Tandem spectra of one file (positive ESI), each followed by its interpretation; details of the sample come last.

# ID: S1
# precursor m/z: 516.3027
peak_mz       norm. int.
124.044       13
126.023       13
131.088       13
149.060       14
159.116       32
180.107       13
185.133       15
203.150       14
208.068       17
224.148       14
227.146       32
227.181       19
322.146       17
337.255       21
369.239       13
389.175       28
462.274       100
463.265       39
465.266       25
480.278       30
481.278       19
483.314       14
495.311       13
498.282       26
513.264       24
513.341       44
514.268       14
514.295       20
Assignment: Tentative composition C26H46NO7S+. tR 273 s.

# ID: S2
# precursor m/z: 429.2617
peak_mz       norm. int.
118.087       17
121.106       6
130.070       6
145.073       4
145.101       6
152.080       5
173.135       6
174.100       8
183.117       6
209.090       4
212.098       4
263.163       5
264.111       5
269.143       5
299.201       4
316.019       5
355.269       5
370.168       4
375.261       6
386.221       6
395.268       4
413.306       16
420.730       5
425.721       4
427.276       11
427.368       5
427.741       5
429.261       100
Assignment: Tentative composition C26H37O5+. May be an in-source fragment. tR 276 s.

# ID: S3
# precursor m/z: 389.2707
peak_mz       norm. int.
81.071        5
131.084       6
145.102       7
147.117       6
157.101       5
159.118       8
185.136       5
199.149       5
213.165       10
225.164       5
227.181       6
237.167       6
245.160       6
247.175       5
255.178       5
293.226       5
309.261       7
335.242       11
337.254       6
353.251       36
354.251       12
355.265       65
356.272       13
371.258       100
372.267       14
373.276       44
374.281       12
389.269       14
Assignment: Ion formula C24H37O4+; adduct and structure open. tR 279 s.

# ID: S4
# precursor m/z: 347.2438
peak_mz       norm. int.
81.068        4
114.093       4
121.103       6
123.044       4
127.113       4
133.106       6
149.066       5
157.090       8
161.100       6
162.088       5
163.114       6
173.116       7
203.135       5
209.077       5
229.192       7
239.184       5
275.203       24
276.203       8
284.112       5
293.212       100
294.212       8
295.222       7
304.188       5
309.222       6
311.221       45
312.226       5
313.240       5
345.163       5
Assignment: C18H35O6+; most likely C18H34O6 as [M+H]+. No structure assigned. Likely class: Fatty Acyls. Estimated probability 0.87. tR 284 s.
Peak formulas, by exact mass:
  123.044 C7H7O2+
  127.113 C8H15O+
  275.203 C18H27O2+ (H8O4 lost)
  293.212 C18H29O3+ (3 H2O lost)
  311.221 C18H31O4+ (2 H2O lost)
Chance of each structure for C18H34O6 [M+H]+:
  Phloionic acid, O=C(O)CCCCCCCC(O)C(O)CCCCCCCC(=O)O, p=0.43
  13-(2,3-dihydroxycyclopentyl)-6,7-dihydroxytridecanoic acid, O=C(O)CCCCC(O)C(O)CCCCCCC1CCC(O)C1O, p=0.05
  CCCCCC(O)C(O)C1OC1C(O)CCCCCCCC(=O)O, p=0.04
  none of these, p=0.48

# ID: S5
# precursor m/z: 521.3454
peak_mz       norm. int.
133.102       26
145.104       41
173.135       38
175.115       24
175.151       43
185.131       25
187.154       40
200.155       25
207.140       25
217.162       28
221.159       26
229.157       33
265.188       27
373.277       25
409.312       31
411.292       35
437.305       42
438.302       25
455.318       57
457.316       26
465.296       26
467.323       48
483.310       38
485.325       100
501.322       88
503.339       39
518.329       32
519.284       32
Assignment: Ion formula C30H49O7+; adduct and structure open. A better scan would help confirm this. tR 285 s.

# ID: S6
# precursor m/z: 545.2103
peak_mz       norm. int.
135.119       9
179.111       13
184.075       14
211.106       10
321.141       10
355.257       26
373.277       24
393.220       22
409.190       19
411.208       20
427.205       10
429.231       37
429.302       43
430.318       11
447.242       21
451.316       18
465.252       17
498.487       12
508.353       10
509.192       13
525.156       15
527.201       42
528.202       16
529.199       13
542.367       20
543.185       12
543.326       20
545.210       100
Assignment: Mass differences fit H2O to 527.201, 2 H2O to 509.192, SO3 to 465.252. Fragments with one fitting formula: 135.119 C10H15+. tR 286 s.

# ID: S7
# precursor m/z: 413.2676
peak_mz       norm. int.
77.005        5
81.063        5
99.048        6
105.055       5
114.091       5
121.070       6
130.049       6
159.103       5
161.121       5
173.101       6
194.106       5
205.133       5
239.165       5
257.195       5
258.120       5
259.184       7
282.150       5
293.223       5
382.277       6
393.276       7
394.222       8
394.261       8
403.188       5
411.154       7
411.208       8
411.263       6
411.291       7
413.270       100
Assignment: Tentative composition C24H38NaO4+. A better scan would help confirm this. tR 288 s.

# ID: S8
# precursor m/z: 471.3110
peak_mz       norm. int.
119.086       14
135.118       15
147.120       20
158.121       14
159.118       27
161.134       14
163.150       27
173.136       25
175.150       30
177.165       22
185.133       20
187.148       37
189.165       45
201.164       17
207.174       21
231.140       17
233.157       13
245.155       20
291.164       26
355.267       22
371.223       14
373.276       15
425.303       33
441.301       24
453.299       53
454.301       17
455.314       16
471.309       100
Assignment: C29H43O5+; most likely C29H42O5 as [M+H]+. No structure assigned. Estimated probability 0.85. tR 289 s.
Peak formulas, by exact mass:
  119.086 C9H11+
  135.118 C10H15+
  159.118 C12H15+
  161.134 C12H17+
  163.150 C12H19+
  175.150 C13H19+
  177.165 C13H21+
  185.133 C14H17+
  187.148 C14H19+
  189.165 C14H21+
  201.164 C15H21+
  207.174 C14H23O+
  231.140 C15H19O2+
  245.155 C16H21O2+
  355.267 C24H35O2+
  371.223 C23H31O4+
  373.276 C24H37O3+ (C5H6O2 lost)
  425.303 C28H41O3+ (CH2O2 lost)
  441.301 C28H41O4+ (CH2O lost)
  453.299 C29H41O4+ (H2O lost)
  471.309 C29H43O5+ (precursor)

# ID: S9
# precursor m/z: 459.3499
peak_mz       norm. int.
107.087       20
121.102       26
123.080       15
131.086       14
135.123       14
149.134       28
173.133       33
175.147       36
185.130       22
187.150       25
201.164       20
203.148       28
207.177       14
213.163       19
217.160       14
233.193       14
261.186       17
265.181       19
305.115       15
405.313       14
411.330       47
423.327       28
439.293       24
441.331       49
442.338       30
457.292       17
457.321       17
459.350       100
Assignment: Mass differences fit 2 H2O to 423.327. Fragments with one fitting formula: 149.134 C11H17+, 131.086 C10H11+, 121.102 C9H13+, 107.087 C8H11+. tR 290 s.

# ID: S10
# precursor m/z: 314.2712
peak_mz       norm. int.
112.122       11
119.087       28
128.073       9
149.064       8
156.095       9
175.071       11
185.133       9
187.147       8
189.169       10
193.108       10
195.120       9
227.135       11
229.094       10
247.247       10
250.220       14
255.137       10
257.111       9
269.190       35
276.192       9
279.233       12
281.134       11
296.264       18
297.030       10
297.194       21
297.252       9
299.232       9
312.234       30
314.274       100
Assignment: Mass differences fit H2O + NH3 to 279.233. tR 290 s.

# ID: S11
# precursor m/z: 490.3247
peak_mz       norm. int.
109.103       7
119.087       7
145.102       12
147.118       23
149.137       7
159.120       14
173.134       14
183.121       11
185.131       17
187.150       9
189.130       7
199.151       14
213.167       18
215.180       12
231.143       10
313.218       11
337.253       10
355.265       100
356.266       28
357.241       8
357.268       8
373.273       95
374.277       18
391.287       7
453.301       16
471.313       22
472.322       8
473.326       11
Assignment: Tentative composition C29H45O6+. What was isolated is the M+1 isotope of that ion. Estimated probability 0.76. tR 290 s.

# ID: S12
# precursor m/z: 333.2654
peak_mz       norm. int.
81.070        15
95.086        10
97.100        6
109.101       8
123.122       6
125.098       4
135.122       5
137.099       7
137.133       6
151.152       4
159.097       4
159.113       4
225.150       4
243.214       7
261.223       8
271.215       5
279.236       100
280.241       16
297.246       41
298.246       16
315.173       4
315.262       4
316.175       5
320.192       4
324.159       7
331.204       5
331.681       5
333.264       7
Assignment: Ion formula C18H37O5+; adduct and structure open. A better scan would help confirm this. tR 291 s.

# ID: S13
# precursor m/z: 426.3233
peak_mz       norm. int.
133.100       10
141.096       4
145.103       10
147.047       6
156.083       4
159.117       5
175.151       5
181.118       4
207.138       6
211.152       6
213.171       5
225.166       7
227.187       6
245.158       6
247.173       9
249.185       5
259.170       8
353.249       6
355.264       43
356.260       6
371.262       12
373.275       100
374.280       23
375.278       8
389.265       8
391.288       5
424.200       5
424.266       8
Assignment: Likely cholic acid, CC(CCC(=O)O)C1CCC2C3C(O)CC4CC(O)CCC4(C)C3CC(O)C12C or a close isomer (C24H40O5, [M+NH4]+). Estimated probability 0.76. tR 295 s.
Peak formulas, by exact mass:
  133.100 C10H13+
  145.103 C11H13+
  159.117 C12H15+
  207.138 C13H19O2+
  225.166 C17H21+
  249.185 C16H25O2+
  355.264 C24H35O2+ (H9NO3 lost)
  356.260 C23H34NO2+ (CH10O3 lost)
  373.275 C24H37O3+ (2 H2O + NH3 lost)
  391.288 C24H39O4+ (H2O + NH3 lost)
Chance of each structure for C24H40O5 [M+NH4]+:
  cholic acid, CC(CCC(=O)O)C1CCC2C3C(O)CC4CC(O)CCC4(C)C3CC(O)C12C, p=0.11
  3alpha,11beta,12beta-Trihydroxy-5beta-cholan-24-oic Acid, CC(CCC(=O)O)C1CCC2C3CCC4CC(O)CCC4(C)C3C(O)C(O)C12C, p=0.05
  1,3,12-Trihydroxycholan-24-oic acid, CC(CCC(=O)O)C1CCC2C3CCC4CC(O)CC(O)C4(C)C3CC(O)C12C, p=0.05
  3a,4b,12a-Trihydroxy-5b-cholanoic acid, CC(CCC(=O)O)C1CCC2C3CCC4C(O)C(O)CCC4(C)C3CC(O)C12C, p=0.04
  avicholic acid, CC(CCC(=O)O)C1C(O)CC2C3C(O)CC4CC(O)CCC4(C)C3CCC21C, p=0.04
  none of these, p=0.71

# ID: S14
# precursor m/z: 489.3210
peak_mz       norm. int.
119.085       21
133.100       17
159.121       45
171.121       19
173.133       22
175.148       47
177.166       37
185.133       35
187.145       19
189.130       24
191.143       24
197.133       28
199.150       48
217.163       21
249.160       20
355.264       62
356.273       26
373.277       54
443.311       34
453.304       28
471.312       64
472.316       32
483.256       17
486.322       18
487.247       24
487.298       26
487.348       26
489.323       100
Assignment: Tentative composition C29H45O6+. Estimated probability 0.84. tR 295 s.
Peak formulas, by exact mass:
  119.085 C9H11+
  173.133 C13H17+
  175.148 C13H19+
  177.166 C13H21+
  185.133 C14H17+
  189.130 C13H17O+
  191.143 C13H19O+
  197.133 C15H17+
  199.150 C15H19+
  355.264 C24H35O2+
  373.277 C24H37O3+
  453.304 C29H41O4+ (2 H2O lost)
  471.312 C29H43O5+ (H2O lost)
  489.323 C29H45O6+ (precursor)

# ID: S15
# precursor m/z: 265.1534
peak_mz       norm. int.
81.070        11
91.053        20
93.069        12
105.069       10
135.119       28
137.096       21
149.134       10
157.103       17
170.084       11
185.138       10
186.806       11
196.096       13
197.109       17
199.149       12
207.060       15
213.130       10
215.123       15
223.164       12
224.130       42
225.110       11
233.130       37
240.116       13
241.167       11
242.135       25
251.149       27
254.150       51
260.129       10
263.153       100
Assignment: Fragments with one fitting formula: 81.070 C6H9+. tR 297 s.

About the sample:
Sample origin: Mus musculus
Instrument: maXis
Preparation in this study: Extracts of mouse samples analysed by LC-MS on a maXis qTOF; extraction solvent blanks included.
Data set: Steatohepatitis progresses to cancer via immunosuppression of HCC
